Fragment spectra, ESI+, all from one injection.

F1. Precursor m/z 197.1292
strong (>30%): 197.1283 [C10H17N2O2+ precursor]
medium (5-30%): 70.0654 [C4H8N+] 73.0286 [C3H5O2+] 83.0605 [C4H7N2+] 89.0596 93.0699 [C7H9+] 97.0760 [C5H9N2+] 109.0648 [C7H9O+ (loss of C3H8N2O)] 113.9636 137.0598 [C8H9O2+ (loss of C2H8N2)] 151.0389 174.9855
weak (<5%): 72.0812 [C4H10N+] 81.0700 [C6H9+] 95.0492 [C6H7O+] 95.0854 [C7H11+] 149.9607 151.0753 [C9H11O2+ (loss of CH6N2)]
Assignment: Tentative composition C10H17N2O2+. Retention 61 s.

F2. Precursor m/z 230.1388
strong (>30%): 72.0812 [C4H10N+] 84.0446 [C4H6NO+] 86.0966 [C5H12N+] 97.0648 [C6H9O+] 116.0707 [C5H10NO2+] 118.0864 [C5H12NO2+] 133.1013 [C10H13+ (loss of CH7NO4)] 175.1123 183.1130
medium (5-30%): 70.0657 [C4H8N+] 85.0650 [C5H9O+] 93.0698 [C7H9+] 95.0858 [C7H11+] 99.0438 [C5H7O2+] 167.1067 [C10H15O2+ (loss of CH5NO2)] 184.1165 193.1224 230.1393 [C11H20NO4+ precursor]
Assignment: Composition C11H20NO4+; not identified further. Class: Carboxylic acids and derivatives. Retention 66 s.

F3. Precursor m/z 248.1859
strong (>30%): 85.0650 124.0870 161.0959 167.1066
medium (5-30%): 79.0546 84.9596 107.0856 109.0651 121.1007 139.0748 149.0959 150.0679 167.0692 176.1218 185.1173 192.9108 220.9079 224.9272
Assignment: C12H26NO4+; most likely C12H22O4 as [M+NH4]+. No structure assigned. Retention 64 s.

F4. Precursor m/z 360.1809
strong (>30%): 105.0335 [C7H5O+] 140.0467 [C7H8O3+•] 163.0752 [C10H11O2+]
medium (5-30%): 80.9042 123.0442 [C7H7O2+] 140.0681 149.0602 [C9H9O2+] 155.0703 [C8H11O3+] 174.8876 184.0185 199.0603 [C9H11O5+] 212.8833 265.7122 354.9085
weak (<5%): 61.0710
Assignment: Tentative composition C20H26NO5+. Retention 66 s.
Possible structures for C20H22O5 [M+NH4]+ (probability): Di(propylene glycol) dibenzoate, CC(COCC(C)OC(=O)c1ccccc1)OC(=O)c1ccccc1 0.31 | 2-(2-benzoyloxypropoxy)propyl benzoate, CC(COC(=O)c1ccccc1)OCC(C)OC(=O)c1ccccc1 0.10 | 3-(3-benzoyloxypropoxy)propyl benzoate, O=C(OCCCOCCCOC(=O)c1ccccc1)c1ccccc1 0.09 | 2-(1-benzoyloxypropan-2-yloxy)propyl benzoate, CC(COC(=O)c1ccccc1)OC(C)COC(=O)c1ccccc1 0.04 | none of these 0.46

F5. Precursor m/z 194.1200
strong (>30%): 89.0598 135.0440 [C8H7O2+ (loss of C3H9N)] 194.1176 [C11H16NO2+ precursor]
medium (5-30%): 58.0656 [C3H8N+] 133.0859 138.0660 149.0123 164.9847 177.0073
weak (<5%): 87.0441 [C4H7O2+] 107.0490 [C7H7O+ (loss of C4H9NO)] 107.0702 107.0855 [C8H11+ (loss of C3H5NO2)] 131.0017 136.0476 170.0412 170.9732 179.0467
Assignment: C11H16NO2+; most likely C11H15NO2 as [M+H]+. No structure assigned. Retention 61 s.

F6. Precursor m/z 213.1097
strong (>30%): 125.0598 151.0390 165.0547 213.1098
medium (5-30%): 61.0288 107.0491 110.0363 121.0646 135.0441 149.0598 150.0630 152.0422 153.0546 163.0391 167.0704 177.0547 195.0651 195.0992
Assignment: Tentative composition C9H18NaO4+. This spectrum alone may not be enough to confirm it. Some main peaks are unassigned, so the spectrum may be mixed. Retention 62 s.

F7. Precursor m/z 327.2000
strong (>30%): 89.0598 [C4H9O2+] 133.0859 [C6H13O3+]
medium (5-30%): 73.0288 [C3H5O2+] 98.9843 177.1125 [C8H17O4+] 283.1750 [C12H27O7+ (loss of C2H4O)]
weak (<5%): 87.0441 90.0632 110.0241 124.9089 183.1010 217.0744 239.1482 252.2425 282.8295 327.2033 [C14H31O8+ precursor]
Assignment: [M+H]+ of C14H30O8; best candidate, uncertain: heptaethylene glycol, OCCOCCOCCOCCOCCOCCOCCO. Class: Organooxygen compounds. Retention 58 s.
Possible structures for C14H30O8 [M+H]+ (probability): heptaethylene glycol, OCCOCCOCCOCCOCCOCCOCCO 0.58 | none of these 0.42

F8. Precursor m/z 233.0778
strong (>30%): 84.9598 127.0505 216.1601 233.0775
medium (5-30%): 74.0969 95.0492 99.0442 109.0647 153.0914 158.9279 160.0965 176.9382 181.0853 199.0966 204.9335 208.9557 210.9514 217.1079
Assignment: Tentative composition C11H14NaO4+. This scan alone may not settle the call. Some main peaks are unassigned, so the spectrum may be mixed. Retention 65 s.

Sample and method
Sample origin: Homo sapiens
Instrument: Q Exactive
Method: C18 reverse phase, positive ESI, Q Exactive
Extract: ethanol-water (9:1)
Time: day 5
Material: feces
Tags: SEED, untargeted metabolomics, fecal
MassIVE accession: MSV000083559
